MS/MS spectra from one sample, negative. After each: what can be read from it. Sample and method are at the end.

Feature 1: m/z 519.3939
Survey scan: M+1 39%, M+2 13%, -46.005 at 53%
473.384 / 999 "C27H53O6- loss of CH2O2"
474.393 / 311
475.389 / 81
398.718 / 69
Annotation?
Ion formula probably C28H55O8-. (p = 0.72). tR 9.9 min.

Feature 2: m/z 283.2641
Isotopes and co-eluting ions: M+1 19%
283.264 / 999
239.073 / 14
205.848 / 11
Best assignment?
The ion is C18H35O2-. This scan alone may not settle the call. tR 10.0 min.

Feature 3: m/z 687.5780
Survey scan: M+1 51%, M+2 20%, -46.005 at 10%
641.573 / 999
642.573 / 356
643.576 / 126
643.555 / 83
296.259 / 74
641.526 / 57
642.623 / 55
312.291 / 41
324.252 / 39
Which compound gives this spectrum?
Likely inorganic or metal-containing ion. (p = 0.80). tR 10.0 min.

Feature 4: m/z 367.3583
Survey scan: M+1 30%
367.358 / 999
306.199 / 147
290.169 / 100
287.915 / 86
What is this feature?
The ion is C24H47O2-. tR 10.0 min.

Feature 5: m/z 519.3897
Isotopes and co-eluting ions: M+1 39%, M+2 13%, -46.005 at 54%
473.385 / 999 "C27H53O6- loss of CH2O2"
474.386 / 333
112.986 / 70
475.393 / 69
457.341 / 66
473.315 / 62
283.262 / 53
Best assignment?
The ion is C28H55O8-. This scan alone may not settle the call. (p = 0.91). tR 10.0 min.

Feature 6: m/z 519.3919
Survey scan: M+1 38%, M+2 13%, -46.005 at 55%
473.383 / 999 "C27H53O6- loss of CH2O2"
474.390 / 384
475.385 / 166
474.343 / 62
295.165 / 57
What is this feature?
The ion is C28H55O8-. This scan alone may not settle the call. (p = 0.92). tR 10.0 min.

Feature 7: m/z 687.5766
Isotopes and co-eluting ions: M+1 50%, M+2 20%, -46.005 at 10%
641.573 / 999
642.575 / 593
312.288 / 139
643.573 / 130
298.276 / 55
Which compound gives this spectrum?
Likely inorganic or metal-containing ion. (p = 0.80). tR 10.0 min.

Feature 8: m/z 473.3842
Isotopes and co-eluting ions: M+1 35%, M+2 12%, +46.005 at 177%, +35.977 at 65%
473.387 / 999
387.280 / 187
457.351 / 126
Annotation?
Ion formula probably C27H53O6-. This ion alone may not settle the call. tR 9.9 min.

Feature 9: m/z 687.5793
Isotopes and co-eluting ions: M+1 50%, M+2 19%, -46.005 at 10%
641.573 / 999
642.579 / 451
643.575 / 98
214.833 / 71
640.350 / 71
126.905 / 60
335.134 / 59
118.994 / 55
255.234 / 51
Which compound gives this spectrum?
Likely inorganic or metal-containing ion. (p = 0.80). tR 10.0 min.

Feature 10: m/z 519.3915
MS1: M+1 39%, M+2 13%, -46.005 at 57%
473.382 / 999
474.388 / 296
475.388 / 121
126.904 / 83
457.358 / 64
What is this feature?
Ion formula probably C28H55O8-. This scan alone may not settle the call. tR 9.9 min.

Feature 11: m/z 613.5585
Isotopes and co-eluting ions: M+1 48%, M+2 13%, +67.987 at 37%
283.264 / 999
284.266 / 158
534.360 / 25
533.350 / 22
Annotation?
Tentative formulas, best first: C41H73O3- 0.63. The first would be C41H74O3 as [M-H]-. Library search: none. tR 9.9 min.

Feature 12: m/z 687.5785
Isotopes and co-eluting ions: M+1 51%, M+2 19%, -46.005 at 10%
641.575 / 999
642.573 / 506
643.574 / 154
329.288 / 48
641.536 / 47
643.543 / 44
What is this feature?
Likely inorganic or metal-containing ion. (p = 0.80). tR 10.1 min.

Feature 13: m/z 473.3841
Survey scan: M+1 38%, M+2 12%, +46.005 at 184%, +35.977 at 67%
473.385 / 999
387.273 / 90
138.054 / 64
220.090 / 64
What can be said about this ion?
Ion formula probably C27H53O6-. This ion alone may not settle the call. tR 10.0 min.

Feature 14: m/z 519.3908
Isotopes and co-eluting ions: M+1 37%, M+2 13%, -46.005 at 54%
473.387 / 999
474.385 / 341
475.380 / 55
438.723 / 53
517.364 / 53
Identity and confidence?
The ion is C28H55O8-. This scan alone may not settle the call. tR 10.0 min.

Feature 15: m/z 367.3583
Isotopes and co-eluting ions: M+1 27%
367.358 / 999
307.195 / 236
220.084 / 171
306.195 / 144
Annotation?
The ion is C24H47O2-. tR 10.0 min.

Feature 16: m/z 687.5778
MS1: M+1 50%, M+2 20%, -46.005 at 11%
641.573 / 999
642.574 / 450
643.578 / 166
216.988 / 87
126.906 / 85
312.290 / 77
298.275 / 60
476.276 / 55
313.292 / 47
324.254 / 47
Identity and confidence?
Likely inorganic or metal-containing ion. (p = 0.80). tR 9.9 min.

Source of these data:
Source: Asparagopsis taxiformis
MS platform: Bruker timsTOF
This injection: time: Summer; sampling year: 2021; material: gametophyte thalli; sample source: sample; temp: 29
Data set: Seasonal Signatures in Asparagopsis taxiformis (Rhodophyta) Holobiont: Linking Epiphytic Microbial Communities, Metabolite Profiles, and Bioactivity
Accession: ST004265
